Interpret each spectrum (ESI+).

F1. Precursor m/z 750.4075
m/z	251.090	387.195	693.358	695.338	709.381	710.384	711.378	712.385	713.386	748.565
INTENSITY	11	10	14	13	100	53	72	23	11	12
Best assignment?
Formula candidates: C39H60NO13+, score 0.12. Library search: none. Elutes at 484 s.

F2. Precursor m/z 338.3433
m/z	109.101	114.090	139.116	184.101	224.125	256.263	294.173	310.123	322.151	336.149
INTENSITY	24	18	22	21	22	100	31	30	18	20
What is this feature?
Best ion formula, uncertain: C22H44NO+. This scan alone may not settle the call. Much of the strong signal is not assigned to this ion. Elutes at 484 s.

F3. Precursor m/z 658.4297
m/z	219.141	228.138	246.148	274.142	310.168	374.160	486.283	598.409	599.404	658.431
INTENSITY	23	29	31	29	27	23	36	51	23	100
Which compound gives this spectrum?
Mass differences fit C2H4O2 to 598.409. Formula: undetermined. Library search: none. Elutes at 487 s.

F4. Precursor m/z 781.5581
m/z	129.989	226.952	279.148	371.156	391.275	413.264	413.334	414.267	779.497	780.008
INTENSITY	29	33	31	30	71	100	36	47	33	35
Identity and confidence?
Best ion formula, uncertain: C48H77O8+. This ion alone may not settle the call. Much of the strong signal is not assigned to this ion. Elutes at 490 s.

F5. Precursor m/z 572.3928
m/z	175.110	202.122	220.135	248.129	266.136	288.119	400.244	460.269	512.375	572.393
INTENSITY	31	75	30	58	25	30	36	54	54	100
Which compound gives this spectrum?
Mass differences fit C2H4O2 to 512.375. Formula: undetermined. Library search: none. Elutes at 491 s.

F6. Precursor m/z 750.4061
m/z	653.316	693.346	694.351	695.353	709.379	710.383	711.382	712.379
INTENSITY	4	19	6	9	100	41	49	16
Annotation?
Formula candidates: C39H60NO13+, score 0.09. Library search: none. Elutes at 491 s.

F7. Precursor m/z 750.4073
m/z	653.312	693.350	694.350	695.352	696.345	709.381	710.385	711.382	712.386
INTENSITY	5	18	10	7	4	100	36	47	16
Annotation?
Formula candidates: C39H60NO13+, score 0.14. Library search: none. Elutes at 492 s.

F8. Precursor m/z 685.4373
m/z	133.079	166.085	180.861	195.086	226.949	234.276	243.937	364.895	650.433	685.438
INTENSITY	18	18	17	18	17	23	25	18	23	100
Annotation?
Best ion formula, uncertain: C42H63NaO4P+. This ion alone may not settle the call. Elutes at 493 s.

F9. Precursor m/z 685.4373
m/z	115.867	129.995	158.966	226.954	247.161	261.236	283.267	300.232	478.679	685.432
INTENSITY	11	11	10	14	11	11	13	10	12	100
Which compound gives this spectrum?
Best ion formula, uncertain: C42H63NaO4P+. This ion alone may not settle the call. Elutes at 495 s.

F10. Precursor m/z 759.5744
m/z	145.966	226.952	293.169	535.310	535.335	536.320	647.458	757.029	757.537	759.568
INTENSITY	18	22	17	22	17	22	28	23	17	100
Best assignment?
Best ion formula, uncertain: C44H80NaO8+. This scan alone may not settle the call. Much of the strong signal is not assigned to this ion. Elutes at 496 s.

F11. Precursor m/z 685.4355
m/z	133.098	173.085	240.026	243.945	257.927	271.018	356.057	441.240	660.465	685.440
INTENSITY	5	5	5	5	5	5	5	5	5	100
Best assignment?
Best ion formula, uncertain: C42H63NaO4P+. This ion alone may not settle the call. Elutes at 497 s.

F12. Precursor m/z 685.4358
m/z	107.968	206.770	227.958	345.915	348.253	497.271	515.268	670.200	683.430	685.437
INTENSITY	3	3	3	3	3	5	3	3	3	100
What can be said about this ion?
Composition C42H63NaO4P+; not identified further. This ion alone may not settle the call. Elutes at 498 s.

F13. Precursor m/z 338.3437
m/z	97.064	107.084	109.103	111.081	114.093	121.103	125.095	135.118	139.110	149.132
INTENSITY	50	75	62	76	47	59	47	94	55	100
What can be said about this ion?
Best ion formula, uncertain: C22H44NO+. Possibly formed in the source. Confidence 0.87. Elutes at 499 s.
Fragment ions: 97.064: C6H9O+; 107.084: C8H11+; 109.103: C8H13+; 111.081: C7H11O+; 114.093: C6H12NO+; 121.103: C9H13+; 125.095: C8H13O+; 135.118: C10H15+; 149.132: C11H17+ (loss of C11H27NO)

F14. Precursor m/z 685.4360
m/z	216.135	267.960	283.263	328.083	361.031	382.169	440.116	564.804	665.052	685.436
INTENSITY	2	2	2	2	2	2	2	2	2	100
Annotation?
Best ion formula, uncertain: C42H63NaO4P+. This ion alone may not settle the call. Elutes at 499 s.

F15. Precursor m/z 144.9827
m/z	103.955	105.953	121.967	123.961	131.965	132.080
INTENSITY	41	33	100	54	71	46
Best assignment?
Best ion formula, uncertain: C5H2N2NaS+. This scan alone may not settle the call. Much of the strong signal is not assigned to this ion. Elutes at 500 s.

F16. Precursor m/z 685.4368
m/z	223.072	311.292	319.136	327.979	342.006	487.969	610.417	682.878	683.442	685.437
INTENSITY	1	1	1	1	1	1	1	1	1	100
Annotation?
Best ion formula, uncertain: C42H63NaO4P+. This ion alone may not settle the call. Elutes at 501 s.

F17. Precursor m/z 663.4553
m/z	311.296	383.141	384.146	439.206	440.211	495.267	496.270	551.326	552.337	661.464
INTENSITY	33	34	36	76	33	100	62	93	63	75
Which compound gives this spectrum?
C42H64O4P+; most likely C42H63O4P as [M+H]+. No structure assigned. Elutes at 503 s.

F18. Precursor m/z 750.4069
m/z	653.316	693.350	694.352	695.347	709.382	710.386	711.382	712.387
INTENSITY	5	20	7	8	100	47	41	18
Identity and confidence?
Formula candidates: C39H60NO13+, score 0.09. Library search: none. Elutes at 504 s.

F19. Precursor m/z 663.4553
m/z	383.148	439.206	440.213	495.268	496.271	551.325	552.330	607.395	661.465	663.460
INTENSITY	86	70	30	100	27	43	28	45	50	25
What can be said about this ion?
C42H64O4P+; most likely C42H63O4P as [M+H]+. No structure assigned. Elutes at 504 s.

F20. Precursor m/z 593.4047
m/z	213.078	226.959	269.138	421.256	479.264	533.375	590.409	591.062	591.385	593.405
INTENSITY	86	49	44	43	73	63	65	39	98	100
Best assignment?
Best ion formula, uncertain: C32H58NaO8+. This scan alone may not settle the call. Elutes at 504 s.

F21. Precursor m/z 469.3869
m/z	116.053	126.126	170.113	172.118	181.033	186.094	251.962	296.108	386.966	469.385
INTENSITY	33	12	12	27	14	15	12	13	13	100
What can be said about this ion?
Fragments with one fitting formula: 126.126 C8H16N+. Formula: undetermined. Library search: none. Elutes at 507 s.

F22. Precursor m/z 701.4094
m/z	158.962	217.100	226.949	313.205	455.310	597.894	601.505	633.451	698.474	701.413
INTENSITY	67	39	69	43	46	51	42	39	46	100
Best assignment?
Best ion formula, uncertain: C42H63KO4P+. This ion alone may not settle the call. Elutes at 507 s.

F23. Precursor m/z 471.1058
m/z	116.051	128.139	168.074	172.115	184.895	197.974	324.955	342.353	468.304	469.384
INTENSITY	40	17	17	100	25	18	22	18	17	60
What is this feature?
Formula: undetermined. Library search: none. Elutes at 509 s.

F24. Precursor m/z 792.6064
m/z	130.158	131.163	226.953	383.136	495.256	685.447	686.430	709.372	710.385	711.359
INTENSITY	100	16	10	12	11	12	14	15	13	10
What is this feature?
Fragments with one fitting formula: 130.158 C8H20N+. Formula: undetermined. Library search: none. Elutes at 510 s.

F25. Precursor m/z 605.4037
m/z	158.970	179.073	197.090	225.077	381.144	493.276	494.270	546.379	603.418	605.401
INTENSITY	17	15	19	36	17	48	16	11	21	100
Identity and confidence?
Best ion formula, uncertain: C33H58NaO8+. This scan alone may not settle the call. Elutes at 511 s.

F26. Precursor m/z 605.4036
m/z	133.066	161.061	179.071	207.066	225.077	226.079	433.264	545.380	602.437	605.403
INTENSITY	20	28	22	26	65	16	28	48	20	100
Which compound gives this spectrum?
Best ion formula, uncertain: C33H58NaO8+. Confidence 0.63. Elutes at 513 s.
Fragment ions: 133.066: C9H9O+; 161.061: C10H9O2+; 179.071: C10H11O3+; 225.077: C11H13O5+; 545.380: C31H54NaO6+ (loss of C2H4O2); 605.403: C33H58NaO8+ precursor

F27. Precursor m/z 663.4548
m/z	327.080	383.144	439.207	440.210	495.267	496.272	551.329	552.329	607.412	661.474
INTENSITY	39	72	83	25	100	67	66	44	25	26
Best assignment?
[M+H]+ of C42H63O4P, probably Tris(2,4-di-tert-butylphenyl)phosphate, CC(C)(C)c1ccc(OP(=O)(Oc2ccc(C(C)(C)C)cc2C(C)(C)C)Oc2ccc(C(C)(C)C)cc2C(C)(C)C)c(C(C)(C)C)c1. Likely class: Organic phosphoric acids and derivatives. Confidence 0.77. Elutes at 514 s.
Ranked candidates for C42H63O4P [M+H]+: Tris(2,4-di-tert-butylphenyl)phosphate, CC(C)(C)c1ccc(OP(=O)(Oc2ccc(C(C)(C)C)cc2C(C)(C)C)Oc2ccc(C(C)(C)C)cc2C(C)(C)C)c(C(C)(C)C)c1: 77%; none of these: 23%
Fragment ions: 383.144: C22H24O4P+; 439.207: C26H32O4P+; 495.267: C30H40O4P+ (loss of C12H24); 551.329: C34H48O4P+ (loss of C8H16)

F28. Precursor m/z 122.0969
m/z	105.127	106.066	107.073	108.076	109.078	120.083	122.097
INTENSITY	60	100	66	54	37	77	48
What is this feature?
Tentatively N,N-Dimethylaniline, CN(C)c1ccccc1 (C8H11N, [M+H]+). Much of the strong signal is not assigned to this ion. Elutes at 515 s.

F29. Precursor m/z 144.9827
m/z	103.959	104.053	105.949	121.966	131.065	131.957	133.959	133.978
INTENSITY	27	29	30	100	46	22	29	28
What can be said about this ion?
Reads as inorganic or metal-containing ion. This scan alone may not settle the call. Confidence 0.56. Elutes at 516 s.

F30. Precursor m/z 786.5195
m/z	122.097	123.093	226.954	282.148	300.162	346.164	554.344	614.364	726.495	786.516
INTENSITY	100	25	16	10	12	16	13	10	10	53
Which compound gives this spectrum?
Mass differences fit C2H4O2 to 726.495. Fragments with one fitting formula: 123.093 C7H11N2+. Formula: undetermined. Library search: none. Elutes at 516 s.

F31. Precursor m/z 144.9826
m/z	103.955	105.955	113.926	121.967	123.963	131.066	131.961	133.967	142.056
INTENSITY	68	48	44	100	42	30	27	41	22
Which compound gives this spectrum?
Reads as inorganic or metal-containing ion. This scan alone may not settle the call. Confidence 0.68. Elutes at 518 s.

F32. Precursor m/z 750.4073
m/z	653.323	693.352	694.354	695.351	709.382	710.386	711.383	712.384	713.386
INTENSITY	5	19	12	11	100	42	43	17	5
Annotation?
Mass differences fit C4H8 to 694.354. Formula candidates: C39H60NO13+, score 0.13. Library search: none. Elutes at 523 s.

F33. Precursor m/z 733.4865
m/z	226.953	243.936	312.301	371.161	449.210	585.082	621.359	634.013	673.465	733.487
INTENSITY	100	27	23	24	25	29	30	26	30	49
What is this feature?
Mass differences fit C2H4O2 to 673.465. Formula: undetermined. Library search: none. Elutes at 524 s.

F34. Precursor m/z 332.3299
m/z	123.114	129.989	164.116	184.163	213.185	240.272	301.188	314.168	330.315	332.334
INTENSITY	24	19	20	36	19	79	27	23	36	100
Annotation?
Tentatively Benzyl-dimethyl-tetradecylammonium, CCCCCCCCCCCCCC[N+](C)(C)Cc1ccccc1 or a related isomer (C23H42N, [M]+). Elutes at 524 s.

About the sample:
MS platform: maXis
Preparation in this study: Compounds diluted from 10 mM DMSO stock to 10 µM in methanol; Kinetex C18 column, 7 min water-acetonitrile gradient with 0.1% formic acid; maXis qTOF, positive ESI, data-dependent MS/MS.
Sample: material: natural product library compound MLS001141300; method: Bruker maXis qTOF, positive ESI, C18 reversed phase LC-MS/MS; run type: standard
Project: NIH Natural Products Library
